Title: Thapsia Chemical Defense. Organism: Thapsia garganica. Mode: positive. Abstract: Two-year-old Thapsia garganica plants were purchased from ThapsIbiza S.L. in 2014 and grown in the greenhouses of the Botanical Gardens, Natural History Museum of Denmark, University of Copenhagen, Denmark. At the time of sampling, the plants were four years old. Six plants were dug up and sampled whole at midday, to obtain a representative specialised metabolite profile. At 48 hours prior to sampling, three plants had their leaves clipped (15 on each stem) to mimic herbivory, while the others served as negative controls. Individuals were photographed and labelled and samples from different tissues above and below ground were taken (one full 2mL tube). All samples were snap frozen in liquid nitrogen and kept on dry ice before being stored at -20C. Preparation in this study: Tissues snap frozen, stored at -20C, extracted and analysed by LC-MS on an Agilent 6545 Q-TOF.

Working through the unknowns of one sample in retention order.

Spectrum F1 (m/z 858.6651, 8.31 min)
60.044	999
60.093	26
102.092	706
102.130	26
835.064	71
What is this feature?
Low-mass fragments fit 102.092 C5H12NO+, 60.044 C2H6NO+. No formula scored well. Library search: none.

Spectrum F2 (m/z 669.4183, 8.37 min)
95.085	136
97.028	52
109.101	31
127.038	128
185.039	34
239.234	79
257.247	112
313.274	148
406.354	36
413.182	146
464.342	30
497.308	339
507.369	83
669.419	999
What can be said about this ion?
Low-mass fragments fit 109.101 C8H13+. No formula scored well. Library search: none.

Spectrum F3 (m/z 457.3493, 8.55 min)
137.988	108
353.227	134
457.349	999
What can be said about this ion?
Best ion formula, uncertain: C24H50NaO6+. This scan alone may not settle the call.

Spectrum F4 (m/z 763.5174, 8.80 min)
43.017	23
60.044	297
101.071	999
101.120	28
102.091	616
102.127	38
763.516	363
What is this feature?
Low-mass fragments fit 101.071 C4H9N2O+, 60.044 C2H6NO+. No formula scored well. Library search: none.

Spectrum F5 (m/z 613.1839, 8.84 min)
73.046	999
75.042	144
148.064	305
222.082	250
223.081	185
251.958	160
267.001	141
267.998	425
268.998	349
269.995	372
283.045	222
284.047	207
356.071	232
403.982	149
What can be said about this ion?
Likely siloxane background ion. This scan alone may not settle the call. (p = 0.93)

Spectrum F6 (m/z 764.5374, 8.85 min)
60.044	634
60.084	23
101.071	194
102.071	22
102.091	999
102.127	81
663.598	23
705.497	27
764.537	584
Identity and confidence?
Low-mass fragments fit 102.127 C6H16N+, 101.071 C4H9N2O+, 60.044 C2H6NO+. No formula scored well. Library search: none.

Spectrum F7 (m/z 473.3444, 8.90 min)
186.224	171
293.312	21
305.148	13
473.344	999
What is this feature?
Best ion formula, uncertain: C24H50NaO7+. This scan alone may not settle the call.

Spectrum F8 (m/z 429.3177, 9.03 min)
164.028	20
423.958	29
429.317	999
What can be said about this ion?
Best ion formula, uncertain: C22H46NaO6+. This scan alone may not settle the call.

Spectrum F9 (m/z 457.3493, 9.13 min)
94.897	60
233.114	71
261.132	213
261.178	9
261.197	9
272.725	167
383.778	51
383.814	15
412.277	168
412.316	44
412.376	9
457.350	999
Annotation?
Best ion formula, uncertain: C24H50NaO6+. This scan alone may not settle the call.

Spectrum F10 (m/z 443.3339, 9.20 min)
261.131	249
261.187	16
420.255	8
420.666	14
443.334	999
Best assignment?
Best ion formula, uncertain: C23H48NaO6+. Likely class: Organooxygen compounds. (p = 0.74).
Peak formulas, by exact mass: 261.131: C10H22NaO6+; 443.334: precursor
Ranked candidates for C23H48O6 [M+Na]+: 2-[2-[2-[2-(2-tridecoxyethoxy)ethoxy]ethoxy]ethoxy]ethanol, CCCCCCCCCCCCCOCCOCCOCCOCCOCCO 0.28; CC(C)CCCCCCCCCCOCCOCCOCCOCCOCCO 0.04; something else 0.68

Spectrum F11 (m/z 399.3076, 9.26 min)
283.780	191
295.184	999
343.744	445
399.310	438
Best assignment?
Best ion formula, uncertain: C21H44NaO5+. This scan alone may not settle the call. Much of the strong signal is not assigned to this ion.

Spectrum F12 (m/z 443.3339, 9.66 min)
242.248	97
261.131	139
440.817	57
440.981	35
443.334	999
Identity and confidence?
Best ion formula, uncertain: C23H48NaO6+. This scan alone may not settle the call.

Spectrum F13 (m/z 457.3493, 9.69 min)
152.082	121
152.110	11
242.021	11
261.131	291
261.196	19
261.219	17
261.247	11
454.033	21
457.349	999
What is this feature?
Ion C24H50NaO6+, likely [M+Na]+ of C24H50O6; structure open. Likely class: Organooxygen compounds. This scan alone may not settle the call. (p = 0.87).
Peak formulas, by exact mass: 152.082: C9H12O2+•; 261.131: C10H22NaO6+; 457.349: precursor
Ranked candidates for C24H50O6 [M+Na]+: CCCCCCCCCCCCCCOCCOCCOCCOCCOCCO 0.28; something else 0.72

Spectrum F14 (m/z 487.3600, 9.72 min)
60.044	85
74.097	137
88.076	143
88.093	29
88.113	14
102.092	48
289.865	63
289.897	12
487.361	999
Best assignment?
Best ion formula, uncertain: C25H52NaO7+. This scan alone may not settle the call.

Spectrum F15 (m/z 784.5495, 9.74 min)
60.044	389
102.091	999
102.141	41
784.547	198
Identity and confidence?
Best ion formula, uncertain: C43H79NO9P+.
Peak formulas, by exact mass: 60.044: C2H6NO+; 102.091: C5H12NO+; 784.547: precursor
